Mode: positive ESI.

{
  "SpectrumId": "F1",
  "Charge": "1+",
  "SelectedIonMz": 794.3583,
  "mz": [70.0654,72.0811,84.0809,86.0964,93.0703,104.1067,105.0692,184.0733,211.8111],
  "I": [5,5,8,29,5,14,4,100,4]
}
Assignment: By mass alone: 104.1067 C5H14NO+, 86.0964 C5H12N+, 84.0809 C5H10N+, 72.0811 C4H10N+, 70.0654 C4H8N+. Retention time: 6.0 min.

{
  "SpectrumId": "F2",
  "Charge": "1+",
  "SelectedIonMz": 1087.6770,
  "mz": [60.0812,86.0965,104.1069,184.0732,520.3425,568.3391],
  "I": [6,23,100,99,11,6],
  "annotation": ["C3H10N+","C5H12N+","C5H14NO+","C5H15NO4P+","",""]
}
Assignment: Ion formula probably C56H101N2O14P2+. Retention time: 6.0 min.

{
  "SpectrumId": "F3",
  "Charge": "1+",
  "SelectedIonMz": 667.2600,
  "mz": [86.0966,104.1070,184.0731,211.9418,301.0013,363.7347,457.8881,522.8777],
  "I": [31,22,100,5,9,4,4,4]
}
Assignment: By mass alone: 104.1070 C5H14NO+, 86.0966 C5H12N+. Often a marker: 104.1070 (choline); isomers are possible. Retention time: 6.1 min.

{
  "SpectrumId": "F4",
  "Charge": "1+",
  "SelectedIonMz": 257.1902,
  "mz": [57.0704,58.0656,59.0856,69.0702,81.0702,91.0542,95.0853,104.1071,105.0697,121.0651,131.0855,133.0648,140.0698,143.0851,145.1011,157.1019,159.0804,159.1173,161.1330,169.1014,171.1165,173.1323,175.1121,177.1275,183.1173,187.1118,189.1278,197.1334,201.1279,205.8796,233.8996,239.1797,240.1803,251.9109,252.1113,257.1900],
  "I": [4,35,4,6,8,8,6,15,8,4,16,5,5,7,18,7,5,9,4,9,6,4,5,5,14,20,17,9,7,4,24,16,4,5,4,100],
  "annotation": ["C4H9+","","C4H11+","C5H9+","C6H9+","C7H7+","C7H11+","","C8H9+","C8H9O+","C10H11+","C9H9O+","","C11H11+","C11H13+","C12H13+","C11H11O+ (loss of C7H14)","C12H15+ (loss of C6H10O)","C12H17+ (loss of C6H8O)","C13H13+ (loss of C5H12O)","C13H15+ (loss of C5H10O)","C13H17+ (loss of C5H8O)","C12H15O+ (loss of C6H10)","C12H17O+ (loss of C6H8)","C14H15+ (loss of C4H10O)","C13H15O+ (loss of C5H10)","C13H17O+ (loss of C5H8)","C15H17+ (loss of C3H8O)","C14H17O+ (loss of C4H8)","","","C18H23+ (loss of H2O)","","","","precursor"]
}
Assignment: Composition C18H25O+; not identified further. Retention time: 6.1 min.

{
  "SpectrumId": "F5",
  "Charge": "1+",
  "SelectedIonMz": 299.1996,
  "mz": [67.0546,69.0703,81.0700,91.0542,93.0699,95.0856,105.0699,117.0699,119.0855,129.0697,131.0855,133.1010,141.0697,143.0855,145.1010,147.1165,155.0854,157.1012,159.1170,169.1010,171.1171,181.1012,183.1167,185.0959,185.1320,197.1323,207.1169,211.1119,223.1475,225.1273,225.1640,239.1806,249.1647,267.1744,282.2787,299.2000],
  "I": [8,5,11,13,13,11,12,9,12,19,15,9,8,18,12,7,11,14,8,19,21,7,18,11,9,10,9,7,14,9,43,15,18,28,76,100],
  "annotation": ["C5H7+","C5H9+","C6H9+","C7H7+","C7H9+","C7H11+","C8H9+","C9H9+","C9H11+","C10H9+","C10H11+","C10H13+","C11H9+","C11H11+","C11H13+","C11H15+","C12H11+","C12H13+","C12H15+","C13H13+","C13H15+","C14H13+","C14H15+","C13H13O+","C14H17+","C15H17+","","C15H15O+ (loss of C5H12O)","C17H19+ (loss of C3H8O2)","C16H17O+ (loss of C4H10O)","C17H21+ (loss of C3H6O2)","","C19H21+ (loss of CH6O2)","C19H23O+ (loss of CH4O)","","precursor"]
}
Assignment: Composition C20H27O2+; not identified further. This scan alone may not settle the call. Retention time: 6.1 min.

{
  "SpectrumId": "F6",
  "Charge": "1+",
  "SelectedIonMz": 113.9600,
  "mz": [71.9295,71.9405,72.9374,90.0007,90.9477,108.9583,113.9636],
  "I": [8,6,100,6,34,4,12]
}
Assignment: Likely inorganic or metal-containing ion. Retention time: 6.0 min.

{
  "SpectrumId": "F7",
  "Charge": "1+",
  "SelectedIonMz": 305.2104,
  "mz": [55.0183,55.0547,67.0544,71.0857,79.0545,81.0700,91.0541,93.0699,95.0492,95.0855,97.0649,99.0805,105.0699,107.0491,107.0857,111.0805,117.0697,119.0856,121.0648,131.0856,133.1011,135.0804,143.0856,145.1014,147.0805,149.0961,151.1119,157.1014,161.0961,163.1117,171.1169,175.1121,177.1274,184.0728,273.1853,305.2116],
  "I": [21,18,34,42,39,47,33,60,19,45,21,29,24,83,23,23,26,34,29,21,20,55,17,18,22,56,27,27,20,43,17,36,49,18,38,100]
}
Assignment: Losses from the precursor: CH4O to 273.1853. By mass alone: 171.1169 C13H15+, 163.1117 C11H15O+, 157.1014 C12H13+, 151.1119 C10H15O+, 149.0961 C10H13O+, 145.1014 C11H13+, 143.0856 C11H11+, 135.0804 C9H11O+, 133.1011 C10H13+, 131.0856 C10H11+, 121.0648 C8H9O+, 119.0856 C9H11+, 117.0697 C9H9+, 111.0805 C7H11O+, 107.0857 C8H11+, 107.0491 C7H7O+, 105.0699 C8H9+, 99.0805 C6H11O+, 97.0649 C6H9O+, 95.0855 C7H11+, 95.0492 C6H7O+, 93.0699 C7H9+, 91.0541 C7H7+, 81.0700 C6H9+, 79.0545 C6H7+, 71.0857 C5H11+, 67.0544 C5H7+, 55.0547 C4H7+, 55.0183 C3H3O+. Often a marker: 91.0541 (benzyl or tropylium); isomers are possible. Retention time: 6.0 min.

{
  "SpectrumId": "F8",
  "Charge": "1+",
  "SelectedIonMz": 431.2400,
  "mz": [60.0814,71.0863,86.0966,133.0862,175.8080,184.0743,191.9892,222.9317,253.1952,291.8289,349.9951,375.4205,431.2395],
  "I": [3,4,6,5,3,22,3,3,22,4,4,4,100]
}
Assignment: By mass alone: 133.0862 C6H13O3+, 86.0966 C5H12N+, 71.0863 C5H11+, 60.0814 C3H10N+. Often a marker: 133.0862 (polyethylene glycol unit); isomers are possible. Retention time: 6.0 min.

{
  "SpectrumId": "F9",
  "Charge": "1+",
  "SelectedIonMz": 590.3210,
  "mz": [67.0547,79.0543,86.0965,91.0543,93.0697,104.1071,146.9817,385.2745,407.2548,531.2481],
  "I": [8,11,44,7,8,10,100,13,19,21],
  "annotation": ["C5H7+","C6H7+","C5H12N+","C7H7+","C7H9+","C5H14NO+","C2H5NaO4P+","C25H37O3+","","C27H41NaO7P+ (loss of C3H9N)"]
}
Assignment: A weak lead: LPC 22:6, C30H50NO7P, [M+Na]+. Retention time: 6.0 min.

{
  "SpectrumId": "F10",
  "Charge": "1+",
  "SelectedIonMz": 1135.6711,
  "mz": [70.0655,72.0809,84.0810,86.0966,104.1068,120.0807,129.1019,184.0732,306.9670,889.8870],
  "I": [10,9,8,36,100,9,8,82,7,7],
  "annotation": ["C4H8N+","C4H10N+","C5H10N+","C5H12N+","C5H14NO+","C8H10N+","C6H13N2O+","C5H15NO4P+","",""]
}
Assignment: Ion formula probably C60H101N2O14P2+. This scan alone may not settle the call. Retention time: 6.1 min.

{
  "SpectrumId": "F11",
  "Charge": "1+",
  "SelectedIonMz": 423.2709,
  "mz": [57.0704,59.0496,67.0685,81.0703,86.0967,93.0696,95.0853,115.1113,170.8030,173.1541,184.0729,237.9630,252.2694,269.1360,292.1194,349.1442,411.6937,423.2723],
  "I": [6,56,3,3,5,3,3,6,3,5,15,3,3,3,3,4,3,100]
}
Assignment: By mass alone: 173.1541 C10H21O2+, 95.0853 C7H11+, 93.0696 C7H9+, 86.0967 C5H12N+, 59.0496 C3H7O+, 57.0704 C4H9+. Candidate ion formulas, none certain: C22H40NaO6+ (64% of fragment height). Retention time: 6.1 min.

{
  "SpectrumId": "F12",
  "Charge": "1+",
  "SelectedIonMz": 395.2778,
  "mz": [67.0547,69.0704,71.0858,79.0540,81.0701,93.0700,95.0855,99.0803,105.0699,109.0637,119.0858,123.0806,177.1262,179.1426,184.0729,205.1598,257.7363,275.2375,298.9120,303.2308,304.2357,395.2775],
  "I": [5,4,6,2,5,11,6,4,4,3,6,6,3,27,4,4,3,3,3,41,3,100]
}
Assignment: By mass alone: 123.0806 C8H11O+, 119.0858 C9H11+, 105.0699 C8H9+, 99.0803 C6H11O+, 95.0855 C7H11+, 93.0700 C7H9+, 81.0701 C6H9+, 79.0540 C6H7+, 71.0858 C5H11+, 69.0704 C5H9+, 67.0547 C5H7+. Candidate ion formulas, none certain: C23H39O5+ (78% of fragment height). Retention time: 6.0 min.

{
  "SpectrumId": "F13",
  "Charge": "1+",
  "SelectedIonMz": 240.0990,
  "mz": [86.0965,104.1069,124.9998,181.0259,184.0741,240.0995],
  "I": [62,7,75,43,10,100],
  "annotation": ["C5H12N+","C5H14NO+","C2H6O4P+","C5H10O5P+ (loss of C3H9N)","C5H15NO4P+ (loss of C3H4O)","precursor"]
}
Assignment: [M]+ of C8H19NO5P; a weak lead is C[N+](C)(C)CCOP(=O)(O)OCCC=O or something close to it. Class: Organic phosphoric acids and derivatives. Retention time: 6.0 min.
Ranked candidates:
  Glycero-3-phosphocholine, C[N+](C)(C)CCOP(=O)([O-])OCC(O)CO as [M+H-H2O]+ (0.30)
  C[N+](C)(C)CCOP(=O)(O)OCCC=O as [M]+ (0.21)
  C[N+](C)(C)CCOP(=O)([O-])OCC1CO1 as [M+H]+ (0.06)
  2-oxopropyl 2-(trimethylazaniumyl)ethyl phosphate, CC(=O)COP(=O)([O-])OCC[N+](C)(C)C as [M]+ (0.06)
  something else (0.37)

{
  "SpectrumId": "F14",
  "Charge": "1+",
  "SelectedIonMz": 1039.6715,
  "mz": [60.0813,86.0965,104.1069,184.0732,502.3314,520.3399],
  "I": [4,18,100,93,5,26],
  "annotation": ["C3H10N+","C5H12N+","C5H14NO+","C5H15NO4P+","",""]
}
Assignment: Ion formula probably C52H101N2O14P2+. Class: Glycerophospholipids. Retention time: 6.0 min.

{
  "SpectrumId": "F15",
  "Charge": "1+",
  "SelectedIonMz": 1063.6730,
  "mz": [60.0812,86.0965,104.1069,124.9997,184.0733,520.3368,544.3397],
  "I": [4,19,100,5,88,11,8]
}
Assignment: By mass alone: 104.1069 C5H14NO+, 86.0965 C5H12N+. Often a marker: 104.1069 (choline); isomers are possible. Retention time: 6.0 min.

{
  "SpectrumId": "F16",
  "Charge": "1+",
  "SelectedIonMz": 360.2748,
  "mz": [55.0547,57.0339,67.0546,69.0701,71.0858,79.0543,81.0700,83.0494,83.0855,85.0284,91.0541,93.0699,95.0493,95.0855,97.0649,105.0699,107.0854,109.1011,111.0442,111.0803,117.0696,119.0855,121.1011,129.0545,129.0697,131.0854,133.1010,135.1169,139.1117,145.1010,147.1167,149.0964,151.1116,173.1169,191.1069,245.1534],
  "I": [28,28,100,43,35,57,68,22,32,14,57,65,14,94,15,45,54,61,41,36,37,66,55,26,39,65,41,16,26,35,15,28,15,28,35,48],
  "annotation": ["C4H7+","C3H5O+","C5H7+","C5H9+","C5H11+","C6H7+","C6H9+","C5H7O+","C6H11+","C4H5O2+","C7H7+","C7H9+","C6H7O+","C7H11+","C6H9O+","C8H9+","C8H11+","C8H13+","C6H7O2+","C7H11O+","C9H9+","C9H11+","C9H13+","C6H9O3+","C10H9+","C10H11+","C10H13+","C10H15+","C9H15O+","C11H13+","C11H15+","C10H13O+","C10H15O+","C9H17O3+","C12H15O2+",""]
}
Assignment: C19H38NO5+; most likely C19H34O5 as [M+NH4]+. No structure assigned. This scan alone may not settle the call. Retention time: 6.1 min.

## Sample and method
Source: Mus musculus
Acquired on: Q Exactive
Preparation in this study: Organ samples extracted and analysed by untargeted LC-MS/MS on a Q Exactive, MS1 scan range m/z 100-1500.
Sex: female
Material: heart
Study: ABX 3D Mouse Plates 22-28
Accession: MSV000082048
